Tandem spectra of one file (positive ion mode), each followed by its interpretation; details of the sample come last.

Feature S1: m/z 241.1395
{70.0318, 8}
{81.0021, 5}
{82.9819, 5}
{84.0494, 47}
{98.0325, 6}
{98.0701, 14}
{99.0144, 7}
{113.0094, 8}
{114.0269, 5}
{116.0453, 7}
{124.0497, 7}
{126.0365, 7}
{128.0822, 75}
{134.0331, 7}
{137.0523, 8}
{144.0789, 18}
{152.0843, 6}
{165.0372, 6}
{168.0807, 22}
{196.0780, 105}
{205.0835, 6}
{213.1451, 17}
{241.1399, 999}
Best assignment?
Losses from the precursor: CO to 213.1451. Fragments with one fitting formula: 128.0822 C5H10N3O+. Retention time: 0.4 min.

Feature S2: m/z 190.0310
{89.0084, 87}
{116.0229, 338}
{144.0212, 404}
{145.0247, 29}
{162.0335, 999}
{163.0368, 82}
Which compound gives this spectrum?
Likely calcium adduct ion: CaC6H13NOCl+. Retention time: 1.4 min.

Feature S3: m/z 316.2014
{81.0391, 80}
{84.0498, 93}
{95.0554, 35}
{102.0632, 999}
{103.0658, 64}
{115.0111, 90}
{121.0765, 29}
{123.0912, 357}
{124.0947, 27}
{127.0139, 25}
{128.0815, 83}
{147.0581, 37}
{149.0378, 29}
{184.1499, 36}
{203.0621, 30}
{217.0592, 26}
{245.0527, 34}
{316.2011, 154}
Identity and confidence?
Fragments with one fitting formula: 128.0815 C5H10N3O+, 123.0912 C7H11N2+. Retention time: 2.5 min.

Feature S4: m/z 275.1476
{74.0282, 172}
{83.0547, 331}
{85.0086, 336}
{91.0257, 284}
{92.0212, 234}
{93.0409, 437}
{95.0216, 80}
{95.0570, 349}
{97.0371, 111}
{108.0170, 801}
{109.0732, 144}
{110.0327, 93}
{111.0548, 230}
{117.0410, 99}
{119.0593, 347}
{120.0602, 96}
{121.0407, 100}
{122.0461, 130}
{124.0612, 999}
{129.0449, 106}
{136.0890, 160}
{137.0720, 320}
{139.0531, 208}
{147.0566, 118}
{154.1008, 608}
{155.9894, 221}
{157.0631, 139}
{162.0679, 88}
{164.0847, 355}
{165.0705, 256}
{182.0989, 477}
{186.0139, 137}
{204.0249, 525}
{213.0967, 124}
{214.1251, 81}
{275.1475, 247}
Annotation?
Fragments with one fitting formula: 111.0548 C5H7N2O+. Retention time: 2.6 min.

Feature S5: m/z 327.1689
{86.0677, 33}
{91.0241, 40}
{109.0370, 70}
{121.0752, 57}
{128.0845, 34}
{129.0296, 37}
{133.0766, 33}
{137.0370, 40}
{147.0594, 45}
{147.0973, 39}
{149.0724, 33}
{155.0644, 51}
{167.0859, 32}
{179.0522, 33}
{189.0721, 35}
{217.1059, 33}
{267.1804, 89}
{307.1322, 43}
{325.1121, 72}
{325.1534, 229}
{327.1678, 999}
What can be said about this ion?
Tentative composition C17H24N2NaO3+. This scan alone may not settle the call. Retention time: 2.7 min.

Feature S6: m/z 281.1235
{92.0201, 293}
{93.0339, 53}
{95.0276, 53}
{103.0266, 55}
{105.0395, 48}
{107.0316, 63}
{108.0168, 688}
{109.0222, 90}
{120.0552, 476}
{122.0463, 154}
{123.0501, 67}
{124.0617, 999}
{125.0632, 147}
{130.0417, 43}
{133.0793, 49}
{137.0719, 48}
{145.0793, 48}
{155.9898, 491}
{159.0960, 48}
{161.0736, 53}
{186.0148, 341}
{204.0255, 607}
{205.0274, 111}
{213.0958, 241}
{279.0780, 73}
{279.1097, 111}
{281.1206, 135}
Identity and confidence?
Fragments with one fitting formula: 120.0552 C6H6N3+. Retention time: 2.7 min.

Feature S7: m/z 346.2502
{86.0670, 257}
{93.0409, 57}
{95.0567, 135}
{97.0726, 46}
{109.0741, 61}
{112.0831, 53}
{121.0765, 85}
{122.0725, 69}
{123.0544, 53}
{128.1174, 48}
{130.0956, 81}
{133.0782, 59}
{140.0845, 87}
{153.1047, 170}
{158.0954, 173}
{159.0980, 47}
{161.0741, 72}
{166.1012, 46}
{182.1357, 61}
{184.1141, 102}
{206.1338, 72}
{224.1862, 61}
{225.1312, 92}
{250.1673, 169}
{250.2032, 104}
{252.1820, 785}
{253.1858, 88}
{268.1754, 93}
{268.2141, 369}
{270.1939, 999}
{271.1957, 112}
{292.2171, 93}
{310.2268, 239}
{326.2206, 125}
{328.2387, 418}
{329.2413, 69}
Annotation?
Losses from the precursor: H2O to 328.2387. Fragments with one fitting formula: 121.0765 C7H9N2+. Retention time: 2.9 min.

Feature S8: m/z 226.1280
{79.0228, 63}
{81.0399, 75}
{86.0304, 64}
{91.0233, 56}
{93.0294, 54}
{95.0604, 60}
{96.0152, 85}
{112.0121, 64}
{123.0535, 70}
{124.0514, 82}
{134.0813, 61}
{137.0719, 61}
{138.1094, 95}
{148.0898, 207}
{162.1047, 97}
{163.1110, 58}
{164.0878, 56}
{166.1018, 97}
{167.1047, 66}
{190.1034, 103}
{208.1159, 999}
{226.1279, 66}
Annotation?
Losses from the precursor: H2O to 208.1159. Fragments with one fitting formula: 134.0813 C5H12NO3+, 95.0604 C5H7N2+. Retention time: 2.9 min.

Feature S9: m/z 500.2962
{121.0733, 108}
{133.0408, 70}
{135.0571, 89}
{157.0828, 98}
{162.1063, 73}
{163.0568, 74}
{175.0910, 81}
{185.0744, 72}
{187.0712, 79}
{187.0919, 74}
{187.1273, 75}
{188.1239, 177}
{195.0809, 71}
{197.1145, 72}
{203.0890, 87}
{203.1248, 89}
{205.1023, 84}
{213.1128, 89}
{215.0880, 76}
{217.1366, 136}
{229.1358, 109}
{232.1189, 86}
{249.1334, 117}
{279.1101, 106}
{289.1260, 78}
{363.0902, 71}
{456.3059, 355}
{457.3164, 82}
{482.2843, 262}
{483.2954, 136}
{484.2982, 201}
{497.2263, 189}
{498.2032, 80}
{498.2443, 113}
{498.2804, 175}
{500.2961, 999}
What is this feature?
Losses from the precursor: H2O to 482.2843, CO2 to 456.3059. Retention time: 3.0 min.

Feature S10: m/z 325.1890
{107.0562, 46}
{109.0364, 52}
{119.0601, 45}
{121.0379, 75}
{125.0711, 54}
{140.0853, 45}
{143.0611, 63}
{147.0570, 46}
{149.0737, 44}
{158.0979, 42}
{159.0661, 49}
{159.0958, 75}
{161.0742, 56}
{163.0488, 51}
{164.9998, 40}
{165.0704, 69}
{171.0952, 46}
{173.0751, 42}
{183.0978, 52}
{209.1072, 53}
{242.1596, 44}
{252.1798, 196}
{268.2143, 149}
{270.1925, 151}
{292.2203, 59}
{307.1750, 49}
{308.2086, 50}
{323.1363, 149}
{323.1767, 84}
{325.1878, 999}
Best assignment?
Fragments with one fitting formula: 125.0711 C6H9N2O+, 119.0601 C7H7N2+. Retention time: 3.0 min.

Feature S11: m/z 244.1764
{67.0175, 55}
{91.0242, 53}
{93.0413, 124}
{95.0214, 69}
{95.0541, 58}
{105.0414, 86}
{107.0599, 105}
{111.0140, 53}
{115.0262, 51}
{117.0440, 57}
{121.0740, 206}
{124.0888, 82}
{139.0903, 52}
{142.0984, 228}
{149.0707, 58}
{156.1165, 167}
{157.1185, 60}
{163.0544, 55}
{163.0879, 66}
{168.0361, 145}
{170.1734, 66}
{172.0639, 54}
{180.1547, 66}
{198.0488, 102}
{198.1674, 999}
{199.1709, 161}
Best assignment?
Fragments with one fitting formula: 107.0599 C6H7N2+. Retention time: 3.2 min.

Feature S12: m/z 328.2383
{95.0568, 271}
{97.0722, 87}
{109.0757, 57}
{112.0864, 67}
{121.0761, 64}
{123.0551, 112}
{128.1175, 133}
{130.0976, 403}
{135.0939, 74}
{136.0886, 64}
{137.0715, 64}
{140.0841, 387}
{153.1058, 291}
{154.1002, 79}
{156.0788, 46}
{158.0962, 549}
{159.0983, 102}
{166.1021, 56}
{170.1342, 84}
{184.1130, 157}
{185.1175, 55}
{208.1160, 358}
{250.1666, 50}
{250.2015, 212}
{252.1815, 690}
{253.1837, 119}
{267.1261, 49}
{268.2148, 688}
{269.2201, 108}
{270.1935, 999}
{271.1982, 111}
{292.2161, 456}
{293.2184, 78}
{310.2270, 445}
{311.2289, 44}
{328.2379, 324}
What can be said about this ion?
Losses from the precursor: H2O to 310.2270, 2 H2O to 292.2161. Fragments with one fitting formula: 158.0962 C11H12N+, 130.0976 C5H12N3O+, 123.0551 C6H7N2O+, 121.0761 C7H9N2+, 109.0757 C6H9N2+. Retention time: 3.3 min.

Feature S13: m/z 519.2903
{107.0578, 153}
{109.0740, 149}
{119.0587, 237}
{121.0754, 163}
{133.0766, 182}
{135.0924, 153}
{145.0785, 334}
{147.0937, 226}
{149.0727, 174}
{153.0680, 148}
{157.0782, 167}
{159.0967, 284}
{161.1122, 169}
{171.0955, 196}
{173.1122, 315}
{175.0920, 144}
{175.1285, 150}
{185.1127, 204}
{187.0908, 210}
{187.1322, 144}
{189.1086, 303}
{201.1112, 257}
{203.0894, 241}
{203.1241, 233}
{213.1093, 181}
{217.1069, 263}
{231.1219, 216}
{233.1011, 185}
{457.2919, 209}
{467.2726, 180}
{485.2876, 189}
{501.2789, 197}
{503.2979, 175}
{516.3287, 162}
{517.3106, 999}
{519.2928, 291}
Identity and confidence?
Losses from the precursor: H2O to 501.2789. Retention time: 3.4 min.

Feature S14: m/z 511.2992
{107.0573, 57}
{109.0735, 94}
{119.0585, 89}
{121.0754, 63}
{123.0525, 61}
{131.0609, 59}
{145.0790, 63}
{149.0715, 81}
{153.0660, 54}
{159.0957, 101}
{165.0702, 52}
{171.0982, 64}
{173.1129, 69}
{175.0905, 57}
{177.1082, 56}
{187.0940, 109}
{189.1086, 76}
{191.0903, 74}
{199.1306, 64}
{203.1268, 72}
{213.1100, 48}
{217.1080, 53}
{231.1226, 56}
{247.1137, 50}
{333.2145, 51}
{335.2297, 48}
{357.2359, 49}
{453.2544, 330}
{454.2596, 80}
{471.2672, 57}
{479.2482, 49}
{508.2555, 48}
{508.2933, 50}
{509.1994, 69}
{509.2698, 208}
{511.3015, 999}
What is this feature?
Fragments with one fitting formula: 165.0702 C13H9+, 153.0660 C7H9N2O2+. Retention time: 3.5 min.

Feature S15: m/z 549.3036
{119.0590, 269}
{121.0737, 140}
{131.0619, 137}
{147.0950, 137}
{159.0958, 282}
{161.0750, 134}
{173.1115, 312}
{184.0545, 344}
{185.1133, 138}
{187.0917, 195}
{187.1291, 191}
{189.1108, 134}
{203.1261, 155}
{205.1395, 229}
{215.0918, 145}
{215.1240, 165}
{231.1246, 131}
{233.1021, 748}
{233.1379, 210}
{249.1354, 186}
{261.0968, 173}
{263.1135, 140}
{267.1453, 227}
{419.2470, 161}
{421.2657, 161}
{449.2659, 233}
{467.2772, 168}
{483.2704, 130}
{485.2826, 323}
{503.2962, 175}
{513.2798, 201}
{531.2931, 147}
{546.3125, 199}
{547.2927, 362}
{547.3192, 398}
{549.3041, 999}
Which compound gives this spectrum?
Tentative composition C28H46NaO9+. This scan alone may not settle the call. Retention time: 3.6 min.

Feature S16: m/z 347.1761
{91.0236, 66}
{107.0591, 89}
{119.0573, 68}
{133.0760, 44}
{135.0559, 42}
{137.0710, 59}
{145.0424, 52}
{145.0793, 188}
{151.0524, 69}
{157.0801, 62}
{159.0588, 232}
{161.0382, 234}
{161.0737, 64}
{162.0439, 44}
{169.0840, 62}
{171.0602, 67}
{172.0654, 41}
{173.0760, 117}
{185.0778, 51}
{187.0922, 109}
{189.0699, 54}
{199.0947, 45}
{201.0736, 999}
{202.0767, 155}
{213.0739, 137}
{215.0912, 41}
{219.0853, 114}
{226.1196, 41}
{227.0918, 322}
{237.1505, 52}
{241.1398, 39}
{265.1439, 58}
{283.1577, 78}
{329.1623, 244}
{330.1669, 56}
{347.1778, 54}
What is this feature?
Tentative composition C22H23N2O2+. This ion alone may not settle the call. Much of the strong signal is not assigned to this ion. Retention time: 3.6 min.

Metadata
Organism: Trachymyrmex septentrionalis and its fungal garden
MS platform: impact HD
This injection: extract: dichloromethane:methanol 2:1; chamber: top; material: fungus garden; latitude and longitude as deposited: 39.71 N, 74.56 W
Study: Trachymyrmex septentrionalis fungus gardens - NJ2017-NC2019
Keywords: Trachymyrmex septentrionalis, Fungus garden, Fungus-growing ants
